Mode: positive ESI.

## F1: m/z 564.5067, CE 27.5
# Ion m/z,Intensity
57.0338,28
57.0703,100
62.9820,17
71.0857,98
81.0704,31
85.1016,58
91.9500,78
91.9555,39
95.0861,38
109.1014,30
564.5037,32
Tentative composition C36H67O4+. Eluted at 21.1 min.

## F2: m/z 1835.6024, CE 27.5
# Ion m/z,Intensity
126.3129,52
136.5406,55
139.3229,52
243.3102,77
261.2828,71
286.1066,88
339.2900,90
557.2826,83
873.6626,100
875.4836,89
Composition C118H212NO12+; not identified further. Another ion of the same compound would help confirm this. Some main peaks are unassigned, so the spectrum may be mixed. Eluted at 21.0 min.

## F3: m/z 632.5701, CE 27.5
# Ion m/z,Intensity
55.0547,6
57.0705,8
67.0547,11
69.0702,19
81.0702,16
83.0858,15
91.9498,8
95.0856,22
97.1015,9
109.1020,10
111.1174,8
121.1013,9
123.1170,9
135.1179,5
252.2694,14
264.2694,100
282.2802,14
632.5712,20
Tentative composition C41H75O4+. The selected precursor is its M+1 isotope peak. The spectrum may be mixed. Eluted at 21.1 min.

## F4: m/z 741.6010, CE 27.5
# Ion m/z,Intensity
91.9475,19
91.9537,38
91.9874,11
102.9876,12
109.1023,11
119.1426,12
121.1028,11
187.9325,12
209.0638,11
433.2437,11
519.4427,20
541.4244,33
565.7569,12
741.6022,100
Composition C45H82NaO6+; not identified further. A better scan would help confirm this. Eluted at 17.9 min.

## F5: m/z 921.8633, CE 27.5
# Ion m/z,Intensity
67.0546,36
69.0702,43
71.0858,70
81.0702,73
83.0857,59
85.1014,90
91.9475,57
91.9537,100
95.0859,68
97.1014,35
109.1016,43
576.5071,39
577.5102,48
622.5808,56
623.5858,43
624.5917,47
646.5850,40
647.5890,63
Composition C57H113N2O6+; not identified further. Another ion of the same compound would help confirm this. Eluted at 21.6 min.
Fragment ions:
67.0546 C5H7+
69.0702 C5H9+
71.0858 C5H11+
81.0702 C6H9+
83.0857 C6H11+
85.1014 C6H13+
95.0859 C7H11+
97.1014 C7H13+
109.1016 C8H13+
577.5102 C36H67NO4+•
622.5808 C39H76NO4+
624.5917 C39H78NO4+
647.5890 C41H77NO4+•

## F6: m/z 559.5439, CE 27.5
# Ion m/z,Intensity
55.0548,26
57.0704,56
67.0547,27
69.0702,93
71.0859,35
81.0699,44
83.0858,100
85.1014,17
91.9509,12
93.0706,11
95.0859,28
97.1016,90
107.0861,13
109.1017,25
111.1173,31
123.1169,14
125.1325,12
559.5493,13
Formula candidates: C38H71O2+ 0.83. Assuming C38H71O2+: fragments: 125.1325 C9H17+, 123.1169 C9H15+, 111.1173 C8H15+, 109.1017 C8H13+, 107.0861 C8H11+, 97.1016 C7H13+, 95.0859 C7H11+, 93.0706 C7H9+, 85.1014 C6H13+, 83.0858 C6H11+, 81.0699 C6H9+, 71.0859 C5H11+, 69.0702 C5H9+, 67.0547 C5H7+, 57.0704 C4H9+, 55.0548 C4H7+. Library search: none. Eluted at 21.9 min.

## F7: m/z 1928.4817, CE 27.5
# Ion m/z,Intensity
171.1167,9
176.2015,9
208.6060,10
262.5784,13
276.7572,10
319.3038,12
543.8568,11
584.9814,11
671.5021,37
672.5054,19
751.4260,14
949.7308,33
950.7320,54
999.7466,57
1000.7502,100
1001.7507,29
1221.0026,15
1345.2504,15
Composition C126H200NaO12+; not identified further. Another ion of the same compound would help confirm this. Some main peaks are unassigned, so the spectrum may be mixed. Eluted at 19.5 min.

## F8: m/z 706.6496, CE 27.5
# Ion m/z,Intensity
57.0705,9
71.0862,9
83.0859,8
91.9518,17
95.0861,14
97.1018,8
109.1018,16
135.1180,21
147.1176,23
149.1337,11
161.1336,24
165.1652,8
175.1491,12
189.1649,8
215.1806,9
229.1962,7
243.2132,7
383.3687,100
C48H84NO2+; most likely C48H80O2 as [M+NH4]+. No structure assigned. Likely class: Steroids and steroid derivatives. Eluted at 21.7 min.
Fragment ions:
57.0705 C4H9+
71.0862 C5H11+
83.0859 C6H11+
95.0861 C7H11+
97.1018 C7H13+
109.1018 C8H13+
135.1180 C10H15+
147.1176 C11H15+
149.1337 C11H17+
161.1336 C12H17+
165.1652 C12H21+
175.1491 C13H19+
189.1649 C14H21+
215.1806 C16H23+
229.1962 C17H25+
243.2132 C18H27+
383.3687 C28H47+
Chance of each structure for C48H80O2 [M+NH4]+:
0.30 CCCCCC=CCC=CCCCCCCCCCC(=O)OC1CCC2(C)C(=CCC3C2CCC2(C)C(C(C)C=CC(C)C(C)C)CCC32)C1
0.70 something else

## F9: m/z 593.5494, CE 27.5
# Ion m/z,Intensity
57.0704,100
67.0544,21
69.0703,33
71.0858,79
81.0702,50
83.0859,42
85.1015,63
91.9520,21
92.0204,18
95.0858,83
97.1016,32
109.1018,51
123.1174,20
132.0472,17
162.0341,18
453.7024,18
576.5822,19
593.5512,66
Tentative composition C38H73O4+. Eluted at 21.6 min.
Fragment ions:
57.0704 C4H9+
67.0544 C5H7+
69.0703 C5H9+
71.0858 C5H11+
81.0702 C6H9+
83.0859 C6H11+
85.1015 C6H13+
95.0858 C7H11+
97.1016 C7H13+
109.1018 C8H13+
123.1174 C9H15+
593.5512 C38H73O4+ precursor

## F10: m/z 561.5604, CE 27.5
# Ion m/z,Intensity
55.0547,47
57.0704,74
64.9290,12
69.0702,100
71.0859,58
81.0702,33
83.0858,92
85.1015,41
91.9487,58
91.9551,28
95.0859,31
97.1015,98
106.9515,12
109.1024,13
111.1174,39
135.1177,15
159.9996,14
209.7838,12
Tentative composition C38H73O2+. Eluted at 21.9 min.
Fragment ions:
55.0547 C4H7+
57.0704 C4H9+
69.0702 C5H9+
71.0859 C5H11+
81.0702 C6H9+
83.0858 C6H11+
85.1015 C6H13+
95.0859 C7H11+
97.1015 C7H13+
109.1024 C8H13+
111.1174 C8H15+
135.1177 C10H15+

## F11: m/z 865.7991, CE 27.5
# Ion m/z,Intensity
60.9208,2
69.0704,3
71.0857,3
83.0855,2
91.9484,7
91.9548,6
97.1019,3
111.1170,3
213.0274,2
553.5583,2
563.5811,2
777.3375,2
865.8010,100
Tentative composition C53H105N2O6+. Another ion of the same compound would help confirm this. Eluted at 22.1 min.

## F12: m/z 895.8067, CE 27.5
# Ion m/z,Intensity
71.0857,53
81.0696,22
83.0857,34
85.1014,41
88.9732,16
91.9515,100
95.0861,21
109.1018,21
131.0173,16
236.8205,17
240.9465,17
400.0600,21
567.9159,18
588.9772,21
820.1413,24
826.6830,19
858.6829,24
Fragments with one fitting formula: 109.1018 C8H13+, 95.0861 C7H11+, 85.1014 C6H13+, 83.0857 C6H11+, 81.0696 C6H9+, 71.0857 C5H11+. No confident formula. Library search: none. Eluted at 21.5 min.

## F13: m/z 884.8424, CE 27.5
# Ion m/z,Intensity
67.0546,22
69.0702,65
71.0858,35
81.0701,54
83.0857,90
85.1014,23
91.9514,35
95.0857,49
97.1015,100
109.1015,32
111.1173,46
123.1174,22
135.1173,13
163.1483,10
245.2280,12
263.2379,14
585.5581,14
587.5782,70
Fragments with one fitting formula: 163.1483 C12H19+, 135.1173 C10H15+, 123.1174 C9H15+, 111.1173 C8H15+, 109.1015 C8H13+, 97.1015 C7H13+, 95.0857 C7H11+, 85.1014 C6H13+, 83.0857 C6H11+, 81.0701 C6H9+, 71.0858 C5H11+, 69.0702 C5H9+, 67.0546 C5H7+. No confident formula. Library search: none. Eluted at 21.8 min.

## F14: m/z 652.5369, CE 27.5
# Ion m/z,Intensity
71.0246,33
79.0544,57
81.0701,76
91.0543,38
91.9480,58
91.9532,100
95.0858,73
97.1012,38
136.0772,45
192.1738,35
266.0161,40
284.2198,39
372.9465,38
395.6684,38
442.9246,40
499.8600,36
Tentative composition C43H71O4+. The selected precursor is its M+1 isotope peak. Eluted at 20.3 min.

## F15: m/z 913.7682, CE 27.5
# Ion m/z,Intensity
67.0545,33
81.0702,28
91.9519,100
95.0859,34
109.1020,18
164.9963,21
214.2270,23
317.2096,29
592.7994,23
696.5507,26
Composition C57H102NO7+; not identified further. The selected precursor is its M+1 isotope peak. Eluted at 18.0 min.

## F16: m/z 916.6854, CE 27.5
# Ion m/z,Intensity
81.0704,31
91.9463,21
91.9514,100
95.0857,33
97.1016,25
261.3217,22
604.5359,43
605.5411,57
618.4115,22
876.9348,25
Fragments with one fitting formula: 97.1016 C7H13+, 95.0857 C7H11+, 81.0704 C6H9+. No confident formula. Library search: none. Eluted at 19.9 min.

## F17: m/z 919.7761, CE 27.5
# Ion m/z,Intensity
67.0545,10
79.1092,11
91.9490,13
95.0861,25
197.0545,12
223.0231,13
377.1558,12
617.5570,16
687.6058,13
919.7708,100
Tentative composition C58H104NaO6+. The spectrum may be mixed. Eluted at 21.1 min.
Fragment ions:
67.0545 C5H7+
95.0861 C7H11+
617.5570 C40H73O4+
687.6058 C46H80NaO2+
919.7708 C58H104NaO6+ precursor

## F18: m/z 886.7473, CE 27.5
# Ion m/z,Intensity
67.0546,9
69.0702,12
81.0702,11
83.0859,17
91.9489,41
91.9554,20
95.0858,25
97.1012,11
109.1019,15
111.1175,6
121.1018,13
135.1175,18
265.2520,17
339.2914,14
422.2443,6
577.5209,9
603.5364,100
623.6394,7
Tentative composition C55H100NO7+. Eluted at 19.5 min.
Fragment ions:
67.0546 C5H7+
69.0702 C5H9+
81.0702 C6H9+
83.0859 C6H11+
95.0858 C7H11+
97.1012 C7H13+
109.1019 C8H13+
111.1175 C8H15+
121.1018 C9H13+
135.1175 C10H15+
265.2520 C18H33O+
339.2914 C21H39O3+
577.5209 C37H69O4+
603.5364 C39H71O4+

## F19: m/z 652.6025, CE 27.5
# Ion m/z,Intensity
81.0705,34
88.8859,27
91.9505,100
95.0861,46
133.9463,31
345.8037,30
Likely inorganic or metal-containing ion. Eluted at 21.5 min.

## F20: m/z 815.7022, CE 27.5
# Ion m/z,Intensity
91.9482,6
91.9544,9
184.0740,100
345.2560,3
C47H96N2O6P+; most likely C47H95N2O6P as [M+H]+. No structure assigned. Eluted at 18.2 min.
Fragment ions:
184.0740 C5H15NO4P+

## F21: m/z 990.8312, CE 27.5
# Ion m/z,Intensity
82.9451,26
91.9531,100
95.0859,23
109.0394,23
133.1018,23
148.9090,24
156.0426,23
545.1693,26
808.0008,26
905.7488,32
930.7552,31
Fragments with one fitting formula: 133.1018 C10H13+, 95.0859 C7H11+. No confident formula. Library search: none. Eluted at 20.6 min.

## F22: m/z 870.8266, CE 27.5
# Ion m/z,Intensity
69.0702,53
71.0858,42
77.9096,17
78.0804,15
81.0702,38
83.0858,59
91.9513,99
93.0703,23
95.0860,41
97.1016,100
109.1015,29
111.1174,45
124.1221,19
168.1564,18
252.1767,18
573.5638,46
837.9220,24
Tentative composition C57H108NO4+. Another ion of the same compound would help confirm this. Eluted at 21.8 min.
Fragment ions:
69.0702 C5H9+
71.0858 C5H11+
81.0702 C6H9+
83.0858 C6H11+
93.0703 C7H9+
95.0860 C7H11+
97.1016 C7H13+
109.1015 C8H13+
111.1174 C8H15+
252.1767 C18H22N+
573.5638 C39H73O2+

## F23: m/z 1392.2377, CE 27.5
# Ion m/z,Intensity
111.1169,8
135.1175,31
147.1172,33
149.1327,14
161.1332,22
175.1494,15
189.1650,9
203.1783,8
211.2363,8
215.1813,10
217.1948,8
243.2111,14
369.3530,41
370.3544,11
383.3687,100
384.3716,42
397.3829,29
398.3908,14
Fragments with one fitting formula: 161.1332 C12H17+, 149.1327 C11H17+, 147.1172 C11H15+, 135.1175 C10H15+, 111.1169 C8H15+. No confident formula. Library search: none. Eluted at 21.4 min.

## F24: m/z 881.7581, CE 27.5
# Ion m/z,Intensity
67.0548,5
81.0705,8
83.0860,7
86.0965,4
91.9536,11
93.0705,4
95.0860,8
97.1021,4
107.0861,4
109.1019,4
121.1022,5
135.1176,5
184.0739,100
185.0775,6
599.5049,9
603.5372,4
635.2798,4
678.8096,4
Fragments with one fitting formula: 135.1176 C10H15+, 95.0860 C7H11+, 83.0860 C6H11+, 81.0705 C6H9+. No confident formula. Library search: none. The spectrum may be mixed. Eluted at 18.0 min.

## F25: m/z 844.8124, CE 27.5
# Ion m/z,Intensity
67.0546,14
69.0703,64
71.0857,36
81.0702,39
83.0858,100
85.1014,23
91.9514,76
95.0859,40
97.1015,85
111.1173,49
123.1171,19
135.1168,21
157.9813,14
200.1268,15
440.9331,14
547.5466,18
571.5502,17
Fragments with one fitting formula: 135.1168 C10H15+, 123.1171 C9H15+, 111.1173 C8H15+, 97.1015 C7H13+, 95.0859 C7H11+, 85.1014 C6H13+, 83.0858 C6H11+, 81.0702 C6H9+, 71.0857 C5H11+, 69.0703 C5H9+, 67.0546 C5H7+. No confident formula. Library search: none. Eluted at 21.8 min.

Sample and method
Source: Mus musculus
Instrument: Thermo Q Exactive Orbitrap
Sample metadata: medium: control diet; treatment: vehicle; material: blood plasma; chromatography: Reversed phase; Thermo Acclaim C30 (150 x 2.1mm,3um)
Study: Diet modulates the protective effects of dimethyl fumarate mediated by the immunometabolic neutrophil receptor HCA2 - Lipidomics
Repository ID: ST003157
